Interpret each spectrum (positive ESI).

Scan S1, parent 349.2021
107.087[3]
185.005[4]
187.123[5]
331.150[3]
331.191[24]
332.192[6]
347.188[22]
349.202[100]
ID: Ion formula probably C21H25N4O+. tR 5.3 min.

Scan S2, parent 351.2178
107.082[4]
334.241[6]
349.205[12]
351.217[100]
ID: Ion formula probably C20H31O5+. A better scan would help confirm this. tR 5.1 min.

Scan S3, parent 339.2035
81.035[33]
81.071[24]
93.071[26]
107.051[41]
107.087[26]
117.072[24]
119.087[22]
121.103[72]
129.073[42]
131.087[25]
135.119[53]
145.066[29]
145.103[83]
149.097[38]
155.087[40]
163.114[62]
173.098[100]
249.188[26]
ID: No confident match or formula. tR 7.3 min.

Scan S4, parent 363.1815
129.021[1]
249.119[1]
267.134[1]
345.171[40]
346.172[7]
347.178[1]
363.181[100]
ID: Likely formula C21H22N4O2 ([M+H]+, ion C21H23N4O2+). tR 5.1 min.
Peak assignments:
  345.171 C21H21N4O+
  363.181 C21H23N4O2+ precursor
Ranked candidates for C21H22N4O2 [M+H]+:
  CC(C)c1cccc(Oc2cc(C(=NCc3ccncc3)NO)ccn2)c1, p=22%
  CC(C)c1ccc(Oc2ncccc2C(=NCc2ccncc2)NO)cc1, p=5%
  CC(C)c1cccc(Oc2cc(C(=NCc3cccnc3)NO)ccn2)c1, p=5%
  other, p=68%

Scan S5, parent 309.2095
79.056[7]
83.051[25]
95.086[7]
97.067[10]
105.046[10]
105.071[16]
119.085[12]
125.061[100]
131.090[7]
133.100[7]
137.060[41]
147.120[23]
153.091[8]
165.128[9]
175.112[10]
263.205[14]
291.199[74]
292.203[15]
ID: Mass differences fit H2O to 291.199, CH2O2 to 263.205. Small ions: 119.085 C9H11+, 95.086 C7H11+. tR 6.5 min.

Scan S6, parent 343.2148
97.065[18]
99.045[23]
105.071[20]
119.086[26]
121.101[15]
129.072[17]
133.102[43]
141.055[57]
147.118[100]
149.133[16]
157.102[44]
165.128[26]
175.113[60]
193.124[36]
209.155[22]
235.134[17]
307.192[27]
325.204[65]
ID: Mass differences fit H2O to 325.204. Small ions: 165.128 C11H17O+, 149.133 C11H17+, 141.055 C7H9O3+, 133.102 C10H13+, 121.101 C9H13+, 97.065 C6H9O+. tR 4.9 min.

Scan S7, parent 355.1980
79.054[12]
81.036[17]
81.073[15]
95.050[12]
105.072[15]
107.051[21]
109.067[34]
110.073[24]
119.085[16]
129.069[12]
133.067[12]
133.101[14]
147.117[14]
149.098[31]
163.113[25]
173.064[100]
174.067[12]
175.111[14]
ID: Ion formula probably C16H27N4O5+. The call may need more than this one scan. Some main peaks are unassigned, so the spectrum may be mixed. tR 5.5 min.

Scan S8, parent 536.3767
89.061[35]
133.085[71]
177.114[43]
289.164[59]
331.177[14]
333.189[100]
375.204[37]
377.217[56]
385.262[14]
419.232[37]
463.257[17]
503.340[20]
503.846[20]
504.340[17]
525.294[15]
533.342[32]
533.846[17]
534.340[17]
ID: Unassigned. tR 8.9 min.

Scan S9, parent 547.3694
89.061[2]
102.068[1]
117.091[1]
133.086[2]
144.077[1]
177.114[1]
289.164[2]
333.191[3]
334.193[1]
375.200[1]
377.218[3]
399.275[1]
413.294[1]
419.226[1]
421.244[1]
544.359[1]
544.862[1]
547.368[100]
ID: Small ions: 133.086 C6H13O3+, 117.091 C6H13O2+. Commonly read as 133.086 (polyethylene glycol unit), though other structures fit. tR 8.9 min.

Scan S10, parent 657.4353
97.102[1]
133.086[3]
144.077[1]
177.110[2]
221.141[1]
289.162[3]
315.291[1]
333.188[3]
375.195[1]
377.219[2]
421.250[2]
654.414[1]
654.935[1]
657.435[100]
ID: Small ions: 133.086 C6H13O3+, 97.102 C7H13+. Commonly read as 133.086 (polyethylene glycol unit), though other structures fit. tR 8.8 min.

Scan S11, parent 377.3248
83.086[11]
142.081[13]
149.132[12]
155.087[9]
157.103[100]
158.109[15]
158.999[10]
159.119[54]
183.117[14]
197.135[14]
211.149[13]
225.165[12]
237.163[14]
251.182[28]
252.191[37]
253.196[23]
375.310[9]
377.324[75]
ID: Small ions: 149.132 C11H17+. tR 7.3 min.

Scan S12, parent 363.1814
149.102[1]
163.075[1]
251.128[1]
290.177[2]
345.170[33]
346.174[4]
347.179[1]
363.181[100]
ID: Ion formula probably C21H23N4O2+. A better scan would help confirm this. tR 5.1 min.
Peak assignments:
  345.170 C21H21N4O+
  363.181 C21H23N4O2+ precursor
Ranked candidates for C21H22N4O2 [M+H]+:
  CC(C)c1cccc(Oc2cc(C(=NCc3ccncc3)NO)ccn2)c1, p=14%
  CC(C)c1ccc(Oc2ncccc2C(=NCc2ccncc2)NO)cc1, p=3%
  CC(C)c1cccc(Oc2cc(C(=NCc3cccnc3)NO)ccn2)c1, p=3%
  other, p=80%

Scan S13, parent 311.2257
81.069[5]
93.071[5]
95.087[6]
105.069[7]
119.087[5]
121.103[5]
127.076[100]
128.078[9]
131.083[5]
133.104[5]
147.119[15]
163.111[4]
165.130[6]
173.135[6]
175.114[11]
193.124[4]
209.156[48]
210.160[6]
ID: Small ions: 105.069 C8H9+, 81.069 C6H9+. tR 6.7 min.

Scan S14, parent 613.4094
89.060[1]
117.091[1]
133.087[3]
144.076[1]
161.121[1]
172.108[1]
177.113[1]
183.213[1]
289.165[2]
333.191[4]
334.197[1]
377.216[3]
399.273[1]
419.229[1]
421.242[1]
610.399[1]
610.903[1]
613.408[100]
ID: Small ions: 144.076 C5H10N3O2+, 117.091 C6H13O2+, 89.060 C4H9O2+. Commonly read as 89.060 (polyethylene glycol unit), though other structures fit. tR 8.8 min.

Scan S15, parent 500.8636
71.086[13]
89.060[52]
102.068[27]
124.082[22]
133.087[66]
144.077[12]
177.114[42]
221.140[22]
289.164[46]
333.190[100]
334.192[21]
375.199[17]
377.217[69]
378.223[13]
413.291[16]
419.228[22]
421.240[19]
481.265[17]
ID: Small ions: 89.060 C4H9O2+. Commonly read as 89.060 (polyethylene glycol unit), though other structures fit. tR 9.0 min.

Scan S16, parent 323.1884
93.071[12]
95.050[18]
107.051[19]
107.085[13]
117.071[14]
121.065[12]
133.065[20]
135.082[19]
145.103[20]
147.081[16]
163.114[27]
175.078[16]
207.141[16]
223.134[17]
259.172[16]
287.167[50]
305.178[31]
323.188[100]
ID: Mass differences fit H2O to 305.178, 2 H2O to 287.167, CH2O2 + H2O to 259.172. Small ions: 121.065 C8H9O+, 107.085 C8H11+, 95.050 C6H7O+. tR 5.1 min.

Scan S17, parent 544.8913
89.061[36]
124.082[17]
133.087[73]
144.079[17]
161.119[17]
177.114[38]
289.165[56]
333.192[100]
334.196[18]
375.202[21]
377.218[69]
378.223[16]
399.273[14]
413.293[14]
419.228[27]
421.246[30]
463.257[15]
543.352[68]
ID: Unknown. tR 8.9 min.

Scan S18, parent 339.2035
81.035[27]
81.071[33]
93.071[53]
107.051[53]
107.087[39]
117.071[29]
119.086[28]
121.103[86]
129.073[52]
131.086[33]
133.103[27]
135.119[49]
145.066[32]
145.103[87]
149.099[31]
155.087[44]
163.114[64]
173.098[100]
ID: Small ions: 131.086 C10H11+, 119.086 C9H11+. tR 7.0 min.

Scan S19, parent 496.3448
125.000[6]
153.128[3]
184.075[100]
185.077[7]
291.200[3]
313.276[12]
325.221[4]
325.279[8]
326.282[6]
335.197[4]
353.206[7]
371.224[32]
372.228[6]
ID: Tentative formulas, best first: C28H50NO4S+ (67% of fragment height). tR 6.9 min.

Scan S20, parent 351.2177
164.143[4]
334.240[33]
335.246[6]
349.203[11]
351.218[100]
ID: Ion formula probably C20H31O5+. A better scan would help confirm this. tR 5.1 min.

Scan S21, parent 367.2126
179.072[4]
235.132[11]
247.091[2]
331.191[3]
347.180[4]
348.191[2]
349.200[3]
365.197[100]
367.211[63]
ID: Tentative formulas, best first: C20H31O6+ (77% of fragment height); C21H27N4O2+ (72% of fragment height). The first would be C20H30O6 as [M+H]+. tR 4.8 min.

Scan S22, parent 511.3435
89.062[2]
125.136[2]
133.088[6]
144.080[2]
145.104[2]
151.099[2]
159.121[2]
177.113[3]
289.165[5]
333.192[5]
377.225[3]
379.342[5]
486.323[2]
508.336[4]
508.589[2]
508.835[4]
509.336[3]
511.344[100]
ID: Small ions: 144.080 C10H10N+. tR 8.5 min.

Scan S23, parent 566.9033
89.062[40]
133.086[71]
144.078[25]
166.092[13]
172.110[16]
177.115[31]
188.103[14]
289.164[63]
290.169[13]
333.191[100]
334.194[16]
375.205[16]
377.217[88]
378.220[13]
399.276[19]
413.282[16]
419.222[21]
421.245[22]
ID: Small ions: 133.086 C6H13O3+. Commonly read as 133.086 (polyethylene glycol unit), though other structures fit. tR 8.9 min.

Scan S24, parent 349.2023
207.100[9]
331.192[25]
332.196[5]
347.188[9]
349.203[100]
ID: Ion formula probably C21H25N4O+. A better scan would help confirm this. tR 5.4 min.
Peak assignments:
  331.192 C21H23N4+
  349.203 C21H25N4O+ precursor

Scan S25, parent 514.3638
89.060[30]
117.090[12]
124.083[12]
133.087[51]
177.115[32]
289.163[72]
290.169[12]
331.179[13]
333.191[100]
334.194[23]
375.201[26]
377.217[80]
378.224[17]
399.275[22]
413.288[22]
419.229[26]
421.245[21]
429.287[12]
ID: Small ions: 89.060 C4H9O2+. Commonly read as 89.060 (polyethylene glycol unit), though other structures fit. tR 8.9 min.

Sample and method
Source given for the study: food metagenome
Instrument: maXis
Study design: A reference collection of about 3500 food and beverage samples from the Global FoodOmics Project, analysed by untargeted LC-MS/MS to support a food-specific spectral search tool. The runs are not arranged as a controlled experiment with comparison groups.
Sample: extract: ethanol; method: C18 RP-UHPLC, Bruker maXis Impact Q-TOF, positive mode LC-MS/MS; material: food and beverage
Study: Global Foodomics dataset 3500
